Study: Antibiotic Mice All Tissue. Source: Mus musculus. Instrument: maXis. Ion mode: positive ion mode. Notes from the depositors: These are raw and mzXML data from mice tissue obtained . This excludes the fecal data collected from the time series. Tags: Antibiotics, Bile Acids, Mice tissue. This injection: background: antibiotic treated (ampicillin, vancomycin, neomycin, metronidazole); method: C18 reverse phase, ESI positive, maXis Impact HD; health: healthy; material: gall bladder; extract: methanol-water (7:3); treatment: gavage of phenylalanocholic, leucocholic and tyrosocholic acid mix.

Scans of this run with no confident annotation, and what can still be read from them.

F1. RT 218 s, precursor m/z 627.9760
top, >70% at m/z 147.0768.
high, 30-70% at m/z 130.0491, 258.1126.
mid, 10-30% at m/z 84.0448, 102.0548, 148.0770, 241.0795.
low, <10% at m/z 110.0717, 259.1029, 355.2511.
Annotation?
Low-mass fragments fit 102.0548 C4H8NO2+, 84.0448 C4H6NO+.

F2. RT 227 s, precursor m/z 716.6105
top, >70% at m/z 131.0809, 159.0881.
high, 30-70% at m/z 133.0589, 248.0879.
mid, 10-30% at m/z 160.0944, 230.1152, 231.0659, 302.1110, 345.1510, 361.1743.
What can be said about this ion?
Low-mass fragments fit 131.0809 C5H11N2O2+.

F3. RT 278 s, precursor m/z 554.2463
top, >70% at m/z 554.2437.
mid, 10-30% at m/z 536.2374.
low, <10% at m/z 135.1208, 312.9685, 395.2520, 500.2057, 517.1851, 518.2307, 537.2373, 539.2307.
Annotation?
Mass differences fit H2O to 536.2374.

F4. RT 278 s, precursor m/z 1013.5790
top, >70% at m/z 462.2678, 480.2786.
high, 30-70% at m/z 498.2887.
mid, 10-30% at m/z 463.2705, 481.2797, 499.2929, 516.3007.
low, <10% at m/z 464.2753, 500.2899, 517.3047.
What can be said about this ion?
Tentative composition C52H89N2O13S2+. Another ion of the same compound would help confirm this. Estimated probability 0.77.
Peak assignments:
m/z 500.2899 C22H46NO9S+

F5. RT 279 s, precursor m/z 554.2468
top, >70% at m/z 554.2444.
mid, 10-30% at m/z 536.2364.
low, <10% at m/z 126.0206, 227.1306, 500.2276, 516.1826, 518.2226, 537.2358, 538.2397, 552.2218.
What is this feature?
Mass differences fit H2O to 536.2364, 2 H2O to 518.2226.

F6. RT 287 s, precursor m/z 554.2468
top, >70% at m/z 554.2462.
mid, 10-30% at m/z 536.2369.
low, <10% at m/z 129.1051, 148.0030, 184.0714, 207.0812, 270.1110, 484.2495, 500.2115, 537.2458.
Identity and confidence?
Mass differences fit H2O to 536.2369, 3 H2O to 500.2115.

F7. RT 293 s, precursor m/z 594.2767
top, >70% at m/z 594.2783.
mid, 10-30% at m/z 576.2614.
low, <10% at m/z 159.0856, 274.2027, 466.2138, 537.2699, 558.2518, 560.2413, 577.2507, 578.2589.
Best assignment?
Mass differences fit NH3 to 577.2507, 2 H2O to 558.2518.

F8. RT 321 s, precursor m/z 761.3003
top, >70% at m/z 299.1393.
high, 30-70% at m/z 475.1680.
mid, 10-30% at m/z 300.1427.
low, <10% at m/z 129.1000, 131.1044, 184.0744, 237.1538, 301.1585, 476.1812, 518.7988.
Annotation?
Tentatively Bilirubin glucuronide, C=CC1=C(C)C(=Cc2[nH]c(Cc3[nH]c(C=C4NC(=O)C(C)=C4C=C)c(C)c3CCC(=O)O)c(CCC(=O)OC3OC(C(=O)O)C(O)C(O)C3O)c2C)NC1=O or a related isomer (C39H44N4O12, [M+H]+). Likely class: Tetrapyrroles and derivatives. Estimated probability 0.52.
Peak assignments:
m/z 476.1812 C26H26N3O6+
m/z 299.1393 C17H19N2O3+
Structure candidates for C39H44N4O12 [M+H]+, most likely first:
Bilirubin glucuronide, C=CC1=C(C)C(=Cc2[nH]c(Cc3[nH]c(C=C4NC(=O)C(C)=C4C=C)c(C)c3CCC(=O)O)c(CCC(=O)OC3OC(C(=O)O)C(O)C(O)C3O)c2C)NC1=O: 0.23
mono(glucosyluronic acid)bilirubin, C=CC1=C(C)C(=Cc2[nH]c(Cc3[nH]c(C=C4NC(=O)C(C)=C4C=C)c(C)c3CCC(=O)OC3OC(C(=O)O)C(O)C(O)C3O)c(CCC(=O)O)c2C)NC1=O: 0.21
C=CC1=C(C)C(=Cc2[nH]c(Cc3[nH]c(C=C4NC(=O)C(C)=C4C=C)c(C)c3CCC(=O)O)c(CCC(=O)OC3C(O)C(O)OC(C(=O)O)C3O)c2C)NC1=O: 0.03
C=CC1=C(C)C(=Cc2[nH]c(Cc3[nH]c(C=C4NC(=O)C(C)=C4C=C)c(C)c3CCC(=O)O)c(CCC(=O)OC3C(O)OC(C(=O)O)C(O)C3O)c2C)NC1=O: 0.03
not listed: 0.50

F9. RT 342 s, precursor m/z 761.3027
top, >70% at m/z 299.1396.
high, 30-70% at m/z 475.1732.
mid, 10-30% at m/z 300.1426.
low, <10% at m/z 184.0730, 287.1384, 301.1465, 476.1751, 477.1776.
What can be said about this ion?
Tentatively Bilirubin glucuronide, C=CC1=C(C)C(=Cc2[nH]c(Cc3[nH]c(C=C4NC(=O)C(C)=C4C=C)c(C)c3CCC(=O)O)c(CCC(=O)OC3OC(C(=O)O)C(O)C(O)C3O)c2C)NC1=O or a related isomer (C39H44N4O12, [M+H]+). Likely class: Tetrapyrroles and derivatives. Estimated probability 0.53.
Peak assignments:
m/z 299.1396 C17H19N2O3+
Structure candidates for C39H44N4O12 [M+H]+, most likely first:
Bilirubin glucuronide, C=CC1=C(C)C(=Cc2[nH]c(Cc3[nH]c(C=C4NC(=O)C(C)=C4C=C)c(C)c3CCC(=O)O)c(CCC(=O)OC3OC(C(=O)O)C(O)C(O)C3O)c2C)NC1=O: 0.23
mono(glucosyluronic acid)bilirubin, C=CC1=C(C)C(=Cc2[nH]c(Cc3[nH]c(C=C4NC(=O)C(C)=C4C=C)c(C)c3CCC(=O)OC3OC(C(=O)O)C(O)C(O)C3O)c(CCC(=O)O)c2C)NC1=O: 0.21
C=CC1=C(C)C(=Cc2[nH]c(Cc3[nH]c(C=C4NC(=O)C(C)=C4C=C)c(C)c3CCC(=O)O)c(CCC(=O)OC3C(O)C(O)OC(C(=O)O)C3O)c2C)NC1=O: 0.03
C=CC1=C(C)C(=Cc2[nH]c(Cc3[nH]c(C=C4NC(=O)C(C)=C4C=C)c(C)c3CCC(=O)O)c(CCC(=O)OC3C(O)OC(C(=O)O)C(O)C3O)c2C)NC1=O: 0.03
not listed: 0.50

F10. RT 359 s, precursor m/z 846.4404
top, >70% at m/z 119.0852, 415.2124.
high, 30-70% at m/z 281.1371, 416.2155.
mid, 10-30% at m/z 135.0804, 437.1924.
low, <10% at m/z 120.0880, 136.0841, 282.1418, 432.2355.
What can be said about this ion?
Tentative composition C48H64NO12+. Another ion of the same compound would help confirm this. Estimated probability 0.64.
Peak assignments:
m/z 415.2124 C24H31O6+
m/z 281.1371 C15H21O5+
m/z 135.0804 C9H11O+
m/z 119.0852 C9H11+

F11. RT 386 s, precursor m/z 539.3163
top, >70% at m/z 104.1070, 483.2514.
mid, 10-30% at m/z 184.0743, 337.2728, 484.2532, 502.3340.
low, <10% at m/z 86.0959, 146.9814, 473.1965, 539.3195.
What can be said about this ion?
Formula candidates: C28H47N2O6S+, score 0.18. Mass differences fit C4H8 to 483.2514. Low-mass fragments fit 104.1070 C5H14NO+, 86.0959 C5H12N+.

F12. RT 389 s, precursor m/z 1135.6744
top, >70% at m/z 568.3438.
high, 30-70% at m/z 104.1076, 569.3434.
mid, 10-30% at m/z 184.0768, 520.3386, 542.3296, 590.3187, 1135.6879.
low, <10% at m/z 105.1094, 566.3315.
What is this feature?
Ion formula C60H101N2O14P2+; adduct and structure open. Some main peaks are unassigned, so the spectrum may be mixed.

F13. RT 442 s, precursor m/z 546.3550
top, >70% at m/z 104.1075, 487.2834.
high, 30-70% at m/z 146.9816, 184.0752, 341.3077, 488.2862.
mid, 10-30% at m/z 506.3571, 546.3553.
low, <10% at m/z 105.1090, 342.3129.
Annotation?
A weak lead: LPC 18:0, C26H54NO7P, [M+Na]+. Estimated probability 0.52.
Peak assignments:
m/z 546.3553 C26H54NNaO7P+ precursor
m/z 341.3077 C24H39N+•
m/z 146.9816 C2H5NaO4P+
m/z 104.1075 C5H14NO+

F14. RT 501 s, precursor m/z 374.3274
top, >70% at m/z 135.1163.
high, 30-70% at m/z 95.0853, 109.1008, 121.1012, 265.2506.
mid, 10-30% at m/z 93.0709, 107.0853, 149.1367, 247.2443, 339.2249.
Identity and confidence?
Likely the lipid MG 18:1 (C21H40O4, [M+NH4]+). Estimated probability 0.81.
Peak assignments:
m/z 265.2506 C18H33O+ (C3H11NO3 lost)
m/z 135.1163 C10H15+
m/z 121.1012 C9H13+
m/z 109.1008 C8H13+
m/z 107.0853 C8H11+
m/z 95.0853 C7H11+
m/z 93.0709 C7H9+

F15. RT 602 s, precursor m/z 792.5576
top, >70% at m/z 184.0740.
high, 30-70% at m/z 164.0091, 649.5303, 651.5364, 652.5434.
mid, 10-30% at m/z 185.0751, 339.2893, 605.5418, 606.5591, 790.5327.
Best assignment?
Tentative composition C45H79NO8P+. Likely class: Glycerophospholipids. Estimated probability 0.76.
Peak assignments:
m/z 652.5434 C39H75NO4P+ (C6H4O4 lost)
m/z 651.5364 C43H71O4+ (C2H8NO4P lost)
m/z 649.5303 C40H74O4P+ (C5H5NO4 lost)
m/z 339.2893 C21H39O3+

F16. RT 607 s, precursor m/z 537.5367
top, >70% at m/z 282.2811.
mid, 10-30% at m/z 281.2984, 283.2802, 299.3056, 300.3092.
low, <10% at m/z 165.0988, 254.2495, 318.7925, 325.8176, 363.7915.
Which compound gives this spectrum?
Ion formula C34H69N2O2+; adduct and structure open. A better scan would help confirm this.

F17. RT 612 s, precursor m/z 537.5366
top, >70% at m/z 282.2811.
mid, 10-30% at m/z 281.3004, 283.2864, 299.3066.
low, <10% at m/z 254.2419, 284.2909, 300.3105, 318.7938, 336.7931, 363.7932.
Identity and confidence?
Ion formula C34H69N2O2+; adduct and structure open. A better scan would help confirm this.

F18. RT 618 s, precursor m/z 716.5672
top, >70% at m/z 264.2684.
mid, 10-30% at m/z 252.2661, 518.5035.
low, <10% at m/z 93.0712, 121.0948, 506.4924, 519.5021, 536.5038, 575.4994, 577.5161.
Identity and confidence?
A weak lead: HexCer 34:1;O3, C40H77NO9, [M+H]+. Estimated probability 0.53.
Peak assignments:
m/z 577.5161 C37H69O4+ (C3H9NO5 lost)
m/z 575.4994 C37H67O4+ (C3H11NO5 lost)
m/z 536.5038 C34H66NO3+ (C6H12O6 lost)
m/z 506.4924 C33H64NO2+
m/z 264.2684 C18H34N+

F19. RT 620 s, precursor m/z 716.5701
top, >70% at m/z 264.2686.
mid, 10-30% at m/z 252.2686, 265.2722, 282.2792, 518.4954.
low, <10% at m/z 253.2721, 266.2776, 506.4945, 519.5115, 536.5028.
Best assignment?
Likely the lipid HexCer 34:1;O3 (C40H77NO9, [M+H]+). Estimated probability 0.71.
Peak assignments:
m/z 536.5028 C34H66NO3+ (C6H12O6 lost)
m/z 519.5115 C35H67O2+ (C5H11NO7 lost)
m/z 518.4954 C34H64NO2+ (C6H14O7 lost)
m/z 506.4945 C33H64NO2+
m/z 282.2792 C18H36NO+
m/z 264.2686 C18H34N+
m/z 252.2686 C17H34N+

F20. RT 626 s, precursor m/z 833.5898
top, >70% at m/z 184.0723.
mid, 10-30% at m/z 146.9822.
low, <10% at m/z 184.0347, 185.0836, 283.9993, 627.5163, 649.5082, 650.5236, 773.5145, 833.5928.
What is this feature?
Likely the lipid PC 40:7 (C48H82NO8P, [M+H]+). What was isolated is the M+1 isotope of that ion. Estimated probability 0.86.

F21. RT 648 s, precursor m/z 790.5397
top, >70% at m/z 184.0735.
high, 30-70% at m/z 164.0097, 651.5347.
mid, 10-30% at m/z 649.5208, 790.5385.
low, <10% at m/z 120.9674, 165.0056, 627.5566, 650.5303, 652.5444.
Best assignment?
Tentative composition C45H77NO8P+. Likely class: Glycerophospholipids. Estimated probability 0.71.
Peak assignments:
m/z 790.5385 C45H77NO8P+ precursor
m/z 651.5347 C43H71O4+ (C2H6NO4P lost)
m/z 649.5208 C43H69O4+ (C2H8NO4P lost)
m/z 164.0097 C4H7NO4P+
m/z 120.9674 C2H2O4P+

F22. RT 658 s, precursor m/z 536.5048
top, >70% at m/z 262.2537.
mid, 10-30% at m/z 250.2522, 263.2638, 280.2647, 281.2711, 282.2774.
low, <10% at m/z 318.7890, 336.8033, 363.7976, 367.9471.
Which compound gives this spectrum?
Tentative composition C34H66NO3+. Another ion of the same compound would help confirm this. Estimated probability 0.65.
Peak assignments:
m/z 282.2774 C18H36NO+
m/z 280.2647 C18H34NO+
m/z 262.2537 C18H32N+
m/z 250.2522 C17H32N+

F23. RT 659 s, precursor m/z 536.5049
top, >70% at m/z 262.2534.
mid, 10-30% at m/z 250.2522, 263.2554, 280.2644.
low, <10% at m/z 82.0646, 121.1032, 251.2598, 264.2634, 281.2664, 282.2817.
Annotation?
A weak lead: Cer 34:2;O2, C34H65NO3, [M+H]+. Estimated probability 0.54.
Peak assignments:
m/z 280.2644 C18H34NO+
m/z 262.2534 C18H32N+
m/z 250.2522 C17H32N+

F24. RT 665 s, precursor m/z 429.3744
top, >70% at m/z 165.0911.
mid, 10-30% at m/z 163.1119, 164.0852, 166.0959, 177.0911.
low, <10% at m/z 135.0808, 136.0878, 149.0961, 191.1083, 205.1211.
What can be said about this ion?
Likely formula C29H48O2 ([M+H]+, ion C29H49O2+). Likely class: Prenol lipids. Estimated probability 0.71.
Peak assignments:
m/z 205.1211 C13H17O2+
m/z 177.0911 C11H13O2+
m/z 165.0911 C10H13O2+
m/z 163.1119 C11H15O+
m/z 149.0961 C10H13O+
m/z 135.0808 C9H11O+
Structure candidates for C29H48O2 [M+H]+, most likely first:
C=C(C)CCCC(C)CCCC(C)CCCC1(C)CCc2c(C)c(O)c(C)c(C)c2O1: 0.30
C=C(C)C(CCC(C)CCCC(C)C)CCC1(C)CCc2c(C)c(O)c(C)c(C)c2O1: 0.03
not listed: 0.67

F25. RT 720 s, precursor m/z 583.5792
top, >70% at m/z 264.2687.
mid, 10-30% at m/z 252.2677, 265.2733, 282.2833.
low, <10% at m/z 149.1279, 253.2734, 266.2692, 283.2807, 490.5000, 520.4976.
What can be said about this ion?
A weak lead: Cer 36:1;O2, C36H71NO3, [M+NH4]+. Estimated probability 0.60.
Peak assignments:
m/z 264.2687 C18H34N+
m/z 252.2677 C17H34N+
m/z 149.1279 C6H17N2O2+

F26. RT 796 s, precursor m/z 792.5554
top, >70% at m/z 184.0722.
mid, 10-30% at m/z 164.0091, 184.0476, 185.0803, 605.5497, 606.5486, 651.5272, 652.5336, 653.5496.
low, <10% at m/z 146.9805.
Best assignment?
Tentative composition C45H79NO8P+. Likely class: Glycerophospholipids. A better scan would help confirm this. Estimated probability 0.89.
Peak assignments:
m/z 653.5496 C43H73O4+ (C2H6NO4P lost)
m/z 605.5497 C39H73O4+ (C6H6NO4P lost)
m/z 185.0803 C9H13O4+

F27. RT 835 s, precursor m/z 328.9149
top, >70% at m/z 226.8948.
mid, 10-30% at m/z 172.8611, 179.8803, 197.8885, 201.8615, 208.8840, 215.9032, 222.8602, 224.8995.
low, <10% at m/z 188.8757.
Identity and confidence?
Likely inorganic or metal-containing ion. Estimated probability 0.80.
